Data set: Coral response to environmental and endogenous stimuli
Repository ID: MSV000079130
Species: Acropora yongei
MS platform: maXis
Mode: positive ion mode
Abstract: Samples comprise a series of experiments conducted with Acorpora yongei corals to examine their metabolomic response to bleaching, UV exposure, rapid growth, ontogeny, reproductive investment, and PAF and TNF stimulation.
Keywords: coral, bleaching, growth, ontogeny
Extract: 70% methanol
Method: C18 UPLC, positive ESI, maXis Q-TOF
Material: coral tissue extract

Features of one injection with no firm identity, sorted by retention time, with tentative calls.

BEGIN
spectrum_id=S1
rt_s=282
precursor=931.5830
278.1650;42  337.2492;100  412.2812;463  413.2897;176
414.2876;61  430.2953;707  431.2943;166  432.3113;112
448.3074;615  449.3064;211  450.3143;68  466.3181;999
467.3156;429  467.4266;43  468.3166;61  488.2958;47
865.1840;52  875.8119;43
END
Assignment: Tentative composition C44H89N2O14P2+. This spectrum alone may not be enough to confirm it.

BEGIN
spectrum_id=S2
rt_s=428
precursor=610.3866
166.0596;118  184.0716;999 [C5H15NO4P+]  185.0732;135  194.9399;186
200.9598;210  200.9880;118  209.0779;127  219.1031;167 [C13H15O3+]
289.1442;135  319.1470;118  336.8572;124  368.8993;118
379.0441;116  463.2994;129 [C27H44O4P+]  493.8855;121  506.3560;151 [C26H53NO6P+]
586.8524;121  608.4106;121
END
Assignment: Tentative composition C33H57NO7P+.

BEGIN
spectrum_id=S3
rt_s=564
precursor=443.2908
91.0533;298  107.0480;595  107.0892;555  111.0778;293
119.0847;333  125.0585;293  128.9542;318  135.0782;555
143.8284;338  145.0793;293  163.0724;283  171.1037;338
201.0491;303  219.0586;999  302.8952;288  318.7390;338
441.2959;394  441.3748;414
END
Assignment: Tentative composition C26H39N2O4+.

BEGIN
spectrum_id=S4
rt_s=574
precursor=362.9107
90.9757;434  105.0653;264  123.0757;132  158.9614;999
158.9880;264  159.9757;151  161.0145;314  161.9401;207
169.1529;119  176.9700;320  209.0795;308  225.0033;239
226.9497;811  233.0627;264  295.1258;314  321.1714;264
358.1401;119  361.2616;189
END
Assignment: Likely inorganic or metal-containing ion. This scan alone may not settle the call.

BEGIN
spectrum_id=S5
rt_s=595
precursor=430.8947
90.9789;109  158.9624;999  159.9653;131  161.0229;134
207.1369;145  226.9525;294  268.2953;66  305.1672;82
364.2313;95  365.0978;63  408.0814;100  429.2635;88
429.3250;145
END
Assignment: Likely inorganic or metal-containing ion.

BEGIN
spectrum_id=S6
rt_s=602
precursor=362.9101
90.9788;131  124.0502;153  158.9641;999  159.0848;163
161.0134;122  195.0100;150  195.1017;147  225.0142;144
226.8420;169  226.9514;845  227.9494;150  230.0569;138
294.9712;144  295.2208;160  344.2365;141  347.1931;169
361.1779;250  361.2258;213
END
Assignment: Likely inorganic or metal-containing ion. This scan alone may not settle the call.

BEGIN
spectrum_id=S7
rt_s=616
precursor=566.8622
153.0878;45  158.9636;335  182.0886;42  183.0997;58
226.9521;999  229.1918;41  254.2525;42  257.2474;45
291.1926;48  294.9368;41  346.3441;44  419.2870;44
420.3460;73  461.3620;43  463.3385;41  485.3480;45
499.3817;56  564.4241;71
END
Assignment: Likely inorganic or metal-containing ion. This scan alone may not settle the call.

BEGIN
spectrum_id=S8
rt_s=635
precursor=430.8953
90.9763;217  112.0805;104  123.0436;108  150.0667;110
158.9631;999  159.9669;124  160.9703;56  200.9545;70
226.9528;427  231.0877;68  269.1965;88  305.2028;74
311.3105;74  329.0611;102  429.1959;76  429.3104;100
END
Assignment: Likely inorganic or metal-containing ion.

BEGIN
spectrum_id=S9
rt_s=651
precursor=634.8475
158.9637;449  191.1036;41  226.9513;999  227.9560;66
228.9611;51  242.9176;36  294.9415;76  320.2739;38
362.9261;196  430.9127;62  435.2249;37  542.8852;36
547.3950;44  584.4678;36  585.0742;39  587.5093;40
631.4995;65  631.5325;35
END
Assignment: Likely inorganic or metal-containing ion.

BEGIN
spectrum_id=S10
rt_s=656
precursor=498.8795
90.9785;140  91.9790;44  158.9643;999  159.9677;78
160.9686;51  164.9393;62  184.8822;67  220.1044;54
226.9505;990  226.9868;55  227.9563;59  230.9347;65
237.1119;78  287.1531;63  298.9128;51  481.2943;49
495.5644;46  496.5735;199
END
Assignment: Likely inorganic or metal-containing ion.

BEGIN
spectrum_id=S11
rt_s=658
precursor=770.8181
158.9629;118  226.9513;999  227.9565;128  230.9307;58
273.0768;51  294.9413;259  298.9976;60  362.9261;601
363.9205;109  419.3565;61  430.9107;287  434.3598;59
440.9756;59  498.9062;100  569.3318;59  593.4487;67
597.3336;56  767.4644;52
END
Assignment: Likely salt cluster ion: C9H11O22PNa10K+.

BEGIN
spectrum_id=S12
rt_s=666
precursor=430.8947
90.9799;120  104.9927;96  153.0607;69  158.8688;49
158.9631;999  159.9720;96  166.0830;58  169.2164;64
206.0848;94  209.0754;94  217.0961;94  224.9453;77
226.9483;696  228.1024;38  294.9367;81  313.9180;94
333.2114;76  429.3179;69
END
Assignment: Likely inorganic or metal-containing ion.

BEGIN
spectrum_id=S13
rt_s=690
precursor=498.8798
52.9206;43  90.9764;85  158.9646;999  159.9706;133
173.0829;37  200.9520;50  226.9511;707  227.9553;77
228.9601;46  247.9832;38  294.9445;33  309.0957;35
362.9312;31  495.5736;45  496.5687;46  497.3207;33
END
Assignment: Likely inorganic or metal-containing ion.

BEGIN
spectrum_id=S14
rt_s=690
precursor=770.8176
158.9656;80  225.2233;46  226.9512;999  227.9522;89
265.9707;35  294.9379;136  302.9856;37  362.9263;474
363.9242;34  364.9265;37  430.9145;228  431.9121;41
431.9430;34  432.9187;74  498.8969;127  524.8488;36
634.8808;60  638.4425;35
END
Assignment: Likely salt cluster ion: C8H13O23S2Na10+.

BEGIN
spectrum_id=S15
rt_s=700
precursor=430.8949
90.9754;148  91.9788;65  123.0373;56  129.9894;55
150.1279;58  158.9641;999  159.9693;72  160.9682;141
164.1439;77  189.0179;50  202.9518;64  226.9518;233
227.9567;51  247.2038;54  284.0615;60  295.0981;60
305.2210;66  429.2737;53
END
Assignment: Likely inorganic or metal-containing ion.
